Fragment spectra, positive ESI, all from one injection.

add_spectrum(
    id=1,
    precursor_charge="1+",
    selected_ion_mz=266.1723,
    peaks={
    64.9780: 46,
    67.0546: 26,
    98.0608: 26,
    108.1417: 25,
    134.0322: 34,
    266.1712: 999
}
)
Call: Ion formula C13H25NNaO3+; adduct and structure open. This ion alone may not settle the call. It comes off at 1562 s.

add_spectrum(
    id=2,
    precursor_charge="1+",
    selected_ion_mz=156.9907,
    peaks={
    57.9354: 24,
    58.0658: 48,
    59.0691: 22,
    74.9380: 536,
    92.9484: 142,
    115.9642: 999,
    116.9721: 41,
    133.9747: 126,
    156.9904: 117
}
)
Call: Likely inorganic or metal-containing ion. It comes off at 1562 s.

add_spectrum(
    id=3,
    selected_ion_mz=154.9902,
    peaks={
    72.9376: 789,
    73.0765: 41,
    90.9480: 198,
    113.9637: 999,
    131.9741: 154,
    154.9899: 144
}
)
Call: Likely inorganic or metal-containing ion. It comes off at 1562 s.

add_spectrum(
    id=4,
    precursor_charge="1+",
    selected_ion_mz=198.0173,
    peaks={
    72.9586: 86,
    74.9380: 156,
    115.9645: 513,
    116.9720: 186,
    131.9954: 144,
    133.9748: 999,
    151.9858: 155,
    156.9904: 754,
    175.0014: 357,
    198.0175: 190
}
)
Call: Likely inorganic or metal-containing ion. It comes off at 1563 s.

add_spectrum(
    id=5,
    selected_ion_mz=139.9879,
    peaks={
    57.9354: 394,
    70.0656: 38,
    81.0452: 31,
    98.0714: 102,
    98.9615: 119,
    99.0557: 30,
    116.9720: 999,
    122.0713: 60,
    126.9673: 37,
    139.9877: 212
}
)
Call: Formula: undetermined. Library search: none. It comes off at 1564 s.

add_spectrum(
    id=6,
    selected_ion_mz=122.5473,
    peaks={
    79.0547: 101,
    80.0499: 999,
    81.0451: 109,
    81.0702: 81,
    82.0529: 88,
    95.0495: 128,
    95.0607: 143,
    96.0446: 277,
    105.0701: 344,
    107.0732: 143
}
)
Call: Formula: undetermined. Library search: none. It comes off at 1564 s.

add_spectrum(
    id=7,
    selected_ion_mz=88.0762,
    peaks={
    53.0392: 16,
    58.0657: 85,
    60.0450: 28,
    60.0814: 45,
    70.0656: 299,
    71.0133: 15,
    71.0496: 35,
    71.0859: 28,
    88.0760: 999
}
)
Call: Likely formula C4H9NO ([M+H]+, ion C4H10NO+). It comes off at 1564 s.
Assigned peaks: 53.0392 C4H5+; 58.0657 C3H8N+; 60.0450 C2H6NO+; 60.0814 C3H10N+; 70.0656 C4H8N+; 71.0496 C4H7O+; 88.0760 C4H10NO+ (precursor)
Candidates for C4H9NO [M+H]+, with the chance of each: 2-methylazetidin-2-ol, CC1(O)CCN1 (7%); 3-aminobut-3-en-2-ol, C=C(N)C(C)O (5%); 1-imino-2-methylpropan-2-ol, CC(C)(O)C=N (3%); none of these (85%)

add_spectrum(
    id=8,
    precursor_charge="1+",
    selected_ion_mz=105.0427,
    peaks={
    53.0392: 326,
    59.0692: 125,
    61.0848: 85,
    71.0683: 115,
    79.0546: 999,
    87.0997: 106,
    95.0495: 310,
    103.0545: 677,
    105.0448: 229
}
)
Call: Formula: undetermined. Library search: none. It comes off at 1564 s.

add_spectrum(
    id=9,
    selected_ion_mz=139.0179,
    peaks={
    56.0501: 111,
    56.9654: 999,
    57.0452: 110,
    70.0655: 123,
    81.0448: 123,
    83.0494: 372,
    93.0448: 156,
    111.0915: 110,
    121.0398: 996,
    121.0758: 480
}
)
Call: By mass alone: 57.0452 C2H5N2+. Formula: undetermined. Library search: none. It comes off at 1565 s.

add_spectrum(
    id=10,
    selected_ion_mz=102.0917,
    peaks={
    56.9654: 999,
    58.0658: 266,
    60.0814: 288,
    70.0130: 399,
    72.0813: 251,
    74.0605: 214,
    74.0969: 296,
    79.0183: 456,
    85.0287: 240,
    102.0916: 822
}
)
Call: Tentative composition C5H12NO+. It comes off at 1566 s.

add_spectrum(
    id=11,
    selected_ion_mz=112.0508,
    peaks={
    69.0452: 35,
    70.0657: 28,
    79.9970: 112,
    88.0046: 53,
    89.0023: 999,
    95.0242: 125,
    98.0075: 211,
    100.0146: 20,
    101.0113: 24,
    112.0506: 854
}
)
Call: Tentative composition C4H6N3O+. Some main peaks are unassigned, so the spectrum may be mixed. It comes off at 1566 s.

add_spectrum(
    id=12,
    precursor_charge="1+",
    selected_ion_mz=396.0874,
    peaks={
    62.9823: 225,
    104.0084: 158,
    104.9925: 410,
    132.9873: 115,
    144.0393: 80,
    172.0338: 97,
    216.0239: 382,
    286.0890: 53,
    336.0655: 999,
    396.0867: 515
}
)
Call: Neutral losses: C2H4O2 to 336.0655, C6H12O6 to 216.0239. Formula: undetermined. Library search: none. It comes off at 1567 s.

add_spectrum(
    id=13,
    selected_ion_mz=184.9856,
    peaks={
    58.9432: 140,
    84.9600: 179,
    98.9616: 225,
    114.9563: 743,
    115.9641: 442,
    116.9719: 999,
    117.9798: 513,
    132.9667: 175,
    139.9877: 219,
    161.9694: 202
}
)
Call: Likely inorganic or metal-containing ion. It comes off at 1568 s.

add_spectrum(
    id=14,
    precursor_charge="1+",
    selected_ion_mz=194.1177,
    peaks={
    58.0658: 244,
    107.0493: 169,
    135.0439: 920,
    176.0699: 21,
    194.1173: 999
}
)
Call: [M]+ of C11H16NO2; best candidate, uncertain: (4-carboxyphenyl)methyl-trimethylazanium, C[N+](C)(C)Cc1ccc(C(=O)O)cc1. It comes off at 1568 s.
Assigned peaks: 58.0658 C3H8N+; 107.0493 C7H7O+; 135.0439 C8H7O2+; 194.1173 C11H16NO2+ (precursor)
Candidates for C11H16NO2 [M]+, with the chance of each: (4-carboxyphenyl)methyl-trimethylazanium, C[N+](C)(C)Cc1ccc(C(=O)O)cc1 (58%); (3-carboxyphenyl)methyl-trimethylazanium, C[N+](C)(C)Cc1cccc(C(=O)O)c1 (6%); none of these (36%)

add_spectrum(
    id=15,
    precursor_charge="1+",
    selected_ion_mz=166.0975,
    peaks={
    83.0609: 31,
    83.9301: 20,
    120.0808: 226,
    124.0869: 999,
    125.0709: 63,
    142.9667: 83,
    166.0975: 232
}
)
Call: Likely formula C8H11N3O ([M+H]+, ion C8H12N3O+). Likely class: Organonitrogen compounds. It comes off at 1570 s.
Assigned peaks: 124.0869 C6H10N3+; 125.0709 C6H9N2O+; 166.0975 C8H12N3O+ (precursor)

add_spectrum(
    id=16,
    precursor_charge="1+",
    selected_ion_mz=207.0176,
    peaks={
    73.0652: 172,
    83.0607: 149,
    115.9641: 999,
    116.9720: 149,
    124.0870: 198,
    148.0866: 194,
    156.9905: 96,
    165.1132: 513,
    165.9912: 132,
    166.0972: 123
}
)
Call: By mass alone: 83.0607 C4H7N2+. Formula: undetermined. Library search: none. It comes off at 1570 s.

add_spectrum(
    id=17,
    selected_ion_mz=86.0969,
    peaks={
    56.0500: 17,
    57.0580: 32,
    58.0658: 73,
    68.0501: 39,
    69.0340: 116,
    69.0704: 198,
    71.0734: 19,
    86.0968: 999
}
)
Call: Neutral losses: NH3 to 69.0704, C2H4 to 58.0658. Formula: undetermined. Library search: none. It comes off at 1571 s.

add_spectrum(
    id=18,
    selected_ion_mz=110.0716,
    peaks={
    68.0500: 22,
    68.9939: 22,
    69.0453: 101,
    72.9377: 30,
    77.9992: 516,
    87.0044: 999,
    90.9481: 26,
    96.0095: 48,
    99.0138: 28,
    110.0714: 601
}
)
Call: Likely formula C5H7N3 ([M+H]+, ion C5H8N3+). Some main peaks are unassigned, so the spectrum may be mixed. It comes off at 1571 s.

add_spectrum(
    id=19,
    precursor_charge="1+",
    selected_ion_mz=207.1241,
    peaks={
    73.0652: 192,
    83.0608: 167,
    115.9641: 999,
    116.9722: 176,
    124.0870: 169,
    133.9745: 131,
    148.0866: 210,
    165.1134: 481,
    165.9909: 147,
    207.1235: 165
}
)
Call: Ion formula C10H15N4O+; adduct and structure open. A better scan would help confirm this. It comes off at 1571 s.

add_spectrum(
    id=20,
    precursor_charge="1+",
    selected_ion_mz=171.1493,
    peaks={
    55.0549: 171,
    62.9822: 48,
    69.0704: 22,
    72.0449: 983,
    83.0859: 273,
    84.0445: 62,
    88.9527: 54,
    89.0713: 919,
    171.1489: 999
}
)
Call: [M+H]+ of C9H18N2O; best candidate, uncertain: 3-Cyclohexyl-1,1-dimethylurea, CN(C)C(=O)NC1CCCCC1. It comes off at 1572 s.
Assigned peaks: 55.0549 C4H7+; 72.0449 C3H6NO+; 83.0859 C6H11+; 84.0445 C4H6NO+; 89.0713 C3H9N2O+; 171.1489 C9H19N2O+ (precursor)
Candidates for C9H18N2O [M+H]+, with the chance of each: 3-Cyclohexyl-1,1-dimethylurea, CN(C)C(=O)NC1CCCCC1 (55%); none of these (45%)

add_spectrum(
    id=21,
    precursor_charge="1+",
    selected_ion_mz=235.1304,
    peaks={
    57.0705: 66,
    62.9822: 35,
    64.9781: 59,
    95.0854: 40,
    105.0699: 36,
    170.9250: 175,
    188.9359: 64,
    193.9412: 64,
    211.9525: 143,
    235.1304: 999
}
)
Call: By mass alone: 95.0854 C7H11+. Formula: undetermined. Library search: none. It comes off at 1573 s.

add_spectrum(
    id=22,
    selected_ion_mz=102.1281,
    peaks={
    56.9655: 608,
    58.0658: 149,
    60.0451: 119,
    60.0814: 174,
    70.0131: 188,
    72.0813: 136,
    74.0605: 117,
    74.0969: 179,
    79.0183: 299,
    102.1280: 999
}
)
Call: Neutral losses: C2H4 to 74.0969, C3H6 to 60.0814. Formula: undetermined. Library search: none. It comes off at 1574 s.

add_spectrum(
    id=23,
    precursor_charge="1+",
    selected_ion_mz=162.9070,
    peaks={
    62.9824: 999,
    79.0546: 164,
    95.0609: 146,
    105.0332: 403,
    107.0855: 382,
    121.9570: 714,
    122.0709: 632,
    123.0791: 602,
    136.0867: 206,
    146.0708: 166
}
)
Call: Formula: undetermined. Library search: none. It comes off at 1576 s.

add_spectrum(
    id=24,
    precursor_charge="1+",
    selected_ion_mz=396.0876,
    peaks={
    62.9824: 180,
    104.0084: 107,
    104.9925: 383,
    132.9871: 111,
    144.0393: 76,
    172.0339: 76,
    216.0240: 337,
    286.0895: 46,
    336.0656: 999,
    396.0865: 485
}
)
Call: Neutral losses: C2H4O2 to 336.0656, C6H12O6 to 216.0240. Tentative formulas, best first: C14H23NO8PS+, score 0.09. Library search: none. It comes off at 1578 s.

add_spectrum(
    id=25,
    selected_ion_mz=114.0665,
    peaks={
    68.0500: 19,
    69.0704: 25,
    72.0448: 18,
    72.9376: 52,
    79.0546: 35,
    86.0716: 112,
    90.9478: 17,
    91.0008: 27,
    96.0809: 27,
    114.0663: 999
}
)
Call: [M+H]+ of C4H7N3O; a weak lead is Creatinine, CN1CC(=O)NC1=N or something close to it. It comes off at 1578 s.

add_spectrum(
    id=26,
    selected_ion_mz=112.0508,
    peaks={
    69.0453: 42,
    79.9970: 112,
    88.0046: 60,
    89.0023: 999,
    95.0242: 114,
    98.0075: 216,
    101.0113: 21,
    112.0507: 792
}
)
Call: Tentative composition C4H6N3O+. Some main peaks are unassigned, so the spectrum may be mixed. It comes off at 1578 s.

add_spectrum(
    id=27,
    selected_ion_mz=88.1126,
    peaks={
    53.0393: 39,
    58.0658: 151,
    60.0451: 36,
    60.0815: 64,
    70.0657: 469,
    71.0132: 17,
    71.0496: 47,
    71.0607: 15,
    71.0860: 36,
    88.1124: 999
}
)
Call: Likely formula C5H13N ([M+H]+, ion C5H14N+). It comes off at 1579 s.

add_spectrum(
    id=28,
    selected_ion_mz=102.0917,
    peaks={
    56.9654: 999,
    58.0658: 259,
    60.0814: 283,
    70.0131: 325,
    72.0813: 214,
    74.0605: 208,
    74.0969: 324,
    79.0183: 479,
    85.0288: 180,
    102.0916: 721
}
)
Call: Tentative composition C5H12NO+. It comes off at 1579 s.

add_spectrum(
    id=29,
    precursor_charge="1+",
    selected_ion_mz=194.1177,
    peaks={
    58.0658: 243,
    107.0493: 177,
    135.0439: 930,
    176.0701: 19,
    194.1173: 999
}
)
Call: [M]+ of C11H16NO2; best candidate, uncertain: (4-carboxyphenyl)methyl-trimethylazanium, C[N+](C)(C)Cc1ccc(C(=O)O)cc1. It comes off at 1579 s.
Assigned peaks: 58.0658 C3H8N+; 107.0493 C7H7O+; 135.0439 C8H7O2+; 194.1173 C11H16NO2+ (precursor)
Candidates for C11H16NO2 [M]+, with the chance of each: (4-carboxyphenyl)methyl-trimethylazanium, C[N+](C)(C)Cc1ccc(C(=O)O)cc1 (58%); (3-carboxyphenyl)methyl-trimethylazanium, C[N+](C)(C)Cc1cccc(C(=O)O)c1 (6%); none of these (36%)

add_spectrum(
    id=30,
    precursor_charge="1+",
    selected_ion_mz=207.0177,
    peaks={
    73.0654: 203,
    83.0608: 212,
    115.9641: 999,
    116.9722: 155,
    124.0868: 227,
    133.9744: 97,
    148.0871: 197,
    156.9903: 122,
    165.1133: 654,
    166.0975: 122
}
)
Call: By mass alone: 83.0608 C4H7N2+. Formula: undetermined. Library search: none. It comes off at 1581 s.

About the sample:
Mass spectrometer: Q Exactive Plus
Method: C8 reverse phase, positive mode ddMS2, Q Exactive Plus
Run type: blank
Data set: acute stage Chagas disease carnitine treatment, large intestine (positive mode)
